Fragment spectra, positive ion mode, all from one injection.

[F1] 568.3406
125.000 5 C2H6O4P+
184.074 100 C5H15NO4P+
185.078 8
526.513 4
550.329 3
566.322 3
568.341 77 C30H51NO7P+ precursor
Which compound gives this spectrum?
Likely the lipid LPC 22:6 (C30H50NO7P, [M+H]+). (p = 0.87). RT 7.9 min.

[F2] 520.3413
125.001 6 C2H6O4P+
184.074 100 C5H15NO4P+
185.077 7
520.338 65 C26H51NO7P+ precursor
Identity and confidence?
Likely the lipid LPC 18:2 (C26H50NO7P, [M+H]+). (p = 0.82). RT 7.8 min.

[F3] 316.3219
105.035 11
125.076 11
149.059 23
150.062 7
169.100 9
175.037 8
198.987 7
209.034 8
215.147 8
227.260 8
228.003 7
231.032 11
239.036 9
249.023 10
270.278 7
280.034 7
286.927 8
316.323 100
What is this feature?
Tentative composition C19H42NO2+. RT 7.5 min.

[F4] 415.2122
81.035 10 C5H5O+
84.079 8
119.085 100 C9H11+
122.984 11
135.091 8
152.997 10
160.121 8
183.932 9
221.978 17
247.875 10
254.938 10
269.134 8 C21H17+ (C3H14O6 lost)
319.839 8
328.976 10
333.994 10
341.212 11 C22H29O3+ (C2H2O3 lost)
368.189 8
413.053 8
Annotation?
Tentative composition C24H31O6+. (p = 0.68). RT 7.0 min.
Candidates, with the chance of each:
- Schizandrin, COc1cc2c(c(OC)c1OC)-c1c(cc(OC)c(OC)c1OC)CC(C)(O)C(C)C2 as [M+H-H2O]+: 0.26
- Dimethyldibenzylidene sorbitol, Cc1ccc(C2OC3COC(c4ccc(C)c(C)c4)OC3C(C(O)CO)O2)cc1C as [M+H]+: 0.04
- none of these: 0.70

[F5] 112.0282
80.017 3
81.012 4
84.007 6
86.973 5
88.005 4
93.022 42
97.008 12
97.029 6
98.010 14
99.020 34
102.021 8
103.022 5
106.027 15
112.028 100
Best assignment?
Formula: undetermined. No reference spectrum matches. RT 7.5 min.

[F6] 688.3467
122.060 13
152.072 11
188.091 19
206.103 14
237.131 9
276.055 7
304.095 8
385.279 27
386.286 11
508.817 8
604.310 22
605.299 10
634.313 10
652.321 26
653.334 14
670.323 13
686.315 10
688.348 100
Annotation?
Tentative composition C33H55NO12P+. A better scan would help confirm this. RT 7.8 min.

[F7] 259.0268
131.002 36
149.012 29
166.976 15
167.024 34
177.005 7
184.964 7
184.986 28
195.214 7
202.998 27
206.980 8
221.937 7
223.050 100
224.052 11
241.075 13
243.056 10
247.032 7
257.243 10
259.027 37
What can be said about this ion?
Probably not a sample metabolite as such: iron adduct ion, FeC9H15O5+. (p = 0.80). RT 6.9 min.

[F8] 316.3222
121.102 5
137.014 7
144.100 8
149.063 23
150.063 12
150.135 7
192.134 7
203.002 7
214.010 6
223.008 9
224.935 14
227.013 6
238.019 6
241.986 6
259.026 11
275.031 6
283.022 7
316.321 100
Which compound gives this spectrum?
Tentative composition C19H42NO2+. RT 7.6 min.

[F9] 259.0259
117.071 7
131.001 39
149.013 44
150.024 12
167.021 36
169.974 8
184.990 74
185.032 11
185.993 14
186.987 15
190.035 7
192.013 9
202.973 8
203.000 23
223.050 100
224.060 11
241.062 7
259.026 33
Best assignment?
Probably not a sample metabolite as such: iron adduct ion, FeC9H15O5+. (p = 0.80). RT 7.0 min.

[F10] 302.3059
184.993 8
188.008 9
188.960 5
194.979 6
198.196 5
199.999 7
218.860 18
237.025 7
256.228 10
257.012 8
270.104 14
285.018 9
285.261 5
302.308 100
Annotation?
The ion is C18H40NO2+. RT 7.4 min.

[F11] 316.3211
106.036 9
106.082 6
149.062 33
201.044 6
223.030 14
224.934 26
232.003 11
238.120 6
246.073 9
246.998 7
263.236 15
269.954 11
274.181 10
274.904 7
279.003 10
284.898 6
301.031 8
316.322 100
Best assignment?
Tentative composition C19H42NO2+. A better scan would help confirm this. Some main peaks are unassigned, so the spectrum may be mixed. RT 7.5 min.

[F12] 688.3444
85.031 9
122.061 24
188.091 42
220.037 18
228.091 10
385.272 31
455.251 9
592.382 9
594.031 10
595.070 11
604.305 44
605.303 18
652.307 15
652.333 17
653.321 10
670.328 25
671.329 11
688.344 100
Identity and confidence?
Tentative composition C33H55NO12P+. A better scan would help confirm this. RT 7.8 min.

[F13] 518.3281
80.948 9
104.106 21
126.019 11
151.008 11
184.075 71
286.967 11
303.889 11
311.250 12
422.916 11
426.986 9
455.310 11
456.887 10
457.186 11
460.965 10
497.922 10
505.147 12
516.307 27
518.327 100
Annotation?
The ion is C26H49NO7P+. A better scan would help confirm this. RT 7.7 min.

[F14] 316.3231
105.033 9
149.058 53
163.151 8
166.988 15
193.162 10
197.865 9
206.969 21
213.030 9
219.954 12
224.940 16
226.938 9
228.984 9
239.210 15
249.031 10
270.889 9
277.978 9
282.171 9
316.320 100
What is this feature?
Tentative composition C19H42NO2+. A better scan would help confirm this. RT 7.5 min.

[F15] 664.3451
106.063 23
122.063 21
133.099 19
152.069 23
170.081 16 C8H12NO3+
188.092 51 C8H14NO4+
206.095 16 C8H17NO3P+
220.038 27 C7H11NO5P+
361.275 59 C23H37O3+
562.296 35
580.301 55
581.303 16
588.518 16
607.398 15
628.327 20 C31H51NO10P+ (2 H2O lost)
629.330 26 C31H52NO10P+•
646.338 23 C31H53NO11P+ (H2O lost)
664.343 100 C31H55NO12P+ precursor
Which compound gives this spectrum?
Tentative composition C31H55NO12P+. A better scan would help confirm this. (p = 0.72). RT 7.8 min.

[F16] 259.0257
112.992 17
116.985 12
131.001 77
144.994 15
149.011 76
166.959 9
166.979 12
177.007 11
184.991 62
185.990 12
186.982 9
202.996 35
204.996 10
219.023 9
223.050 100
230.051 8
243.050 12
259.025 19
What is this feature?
Likely metal adduct ion. (p = 0.63). RT 7.5 min.

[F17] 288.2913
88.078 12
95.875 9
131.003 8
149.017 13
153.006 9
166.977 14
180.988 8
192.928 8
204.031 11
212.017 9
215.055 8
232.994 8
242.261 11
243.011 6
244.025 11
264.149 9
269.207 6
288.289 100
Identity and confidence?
Tentative composition C17H38NO2+. A better scan would help confirm this. RT 6.7 min.

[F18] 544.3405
86.096 3
125.000 8 C2H6O4P+
184.074 100 C5H15NO4P+
185.072 3
186.020 2
186.080 3
526.324 3
542.323 4
544.340 58 C28H51NO7P+ precursor
What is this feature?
Likely formula C28H50NO7P ([M+H]+, ion C28H51NO7P+). Likely class: Glycerophospholipids. (p = 0.93). RT 7.9 min.

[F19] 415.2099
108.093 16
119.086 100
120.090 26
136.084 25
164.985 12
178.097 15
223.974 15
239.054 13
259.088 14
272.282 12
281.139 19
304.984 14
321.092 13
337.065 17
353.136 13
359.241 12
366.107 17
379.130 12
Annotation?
Tentative composition C22H32NaO6+. RT 7.0 min.

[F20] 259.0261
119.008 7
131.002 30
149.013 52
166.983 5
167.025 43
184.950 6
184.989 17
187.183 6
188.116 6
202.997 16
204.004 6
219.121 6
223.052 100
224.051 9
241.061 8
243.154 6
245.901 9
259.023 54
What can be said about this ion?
Likely metal adduct ion. (p = 0.63). RT 7.5 min.

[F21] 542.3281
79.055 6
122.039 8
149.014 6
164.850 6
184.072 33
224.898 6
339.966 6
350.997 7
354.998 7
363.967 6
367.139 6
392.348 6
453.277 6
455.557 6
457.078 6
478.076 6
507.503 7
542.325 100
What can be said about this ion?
Tentative composition C28H49NO7P+. A better scan would help confirm this. RT 7.6 min.

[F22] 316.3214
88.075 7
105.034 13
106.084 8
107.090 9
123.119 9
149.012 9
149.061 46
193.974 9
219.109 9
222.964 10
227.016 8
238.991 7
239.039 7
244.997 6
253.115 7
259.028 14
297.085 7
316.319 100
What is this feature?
Tentative composition C19H42NO2+. RT 7.6 min.

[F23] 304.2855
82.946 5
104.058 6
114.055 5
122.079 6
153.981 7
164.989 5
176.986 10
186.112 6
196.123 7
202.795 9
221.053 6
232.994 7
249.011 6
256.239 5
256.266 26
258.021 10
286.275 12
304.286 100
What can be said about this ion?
Tentative composition C17H38NO3+. RT 7.1 min.

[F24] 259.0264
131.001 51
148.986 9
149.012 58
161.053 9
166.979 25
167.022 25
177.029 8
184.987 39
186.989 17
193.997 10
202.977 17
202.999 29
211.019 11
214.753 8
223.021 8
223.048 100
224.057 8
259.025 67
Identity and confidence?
Likely metal adduct ion. (p = 0.63). RT 6.9 min.

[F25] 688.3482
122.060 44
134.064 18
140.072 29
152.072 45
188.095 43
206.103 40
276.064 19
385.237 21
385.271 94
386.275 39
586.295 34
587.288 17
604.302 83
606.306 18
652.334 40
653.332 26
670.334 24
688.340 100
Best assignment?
Small ions: 152.072 C8H10NO2+, 140.072 C7H10NO2+. Formula: undetermined. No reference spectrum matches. RT 7.8 min.

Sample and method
Source: Mus musculus
MS platform: maXis
Preparation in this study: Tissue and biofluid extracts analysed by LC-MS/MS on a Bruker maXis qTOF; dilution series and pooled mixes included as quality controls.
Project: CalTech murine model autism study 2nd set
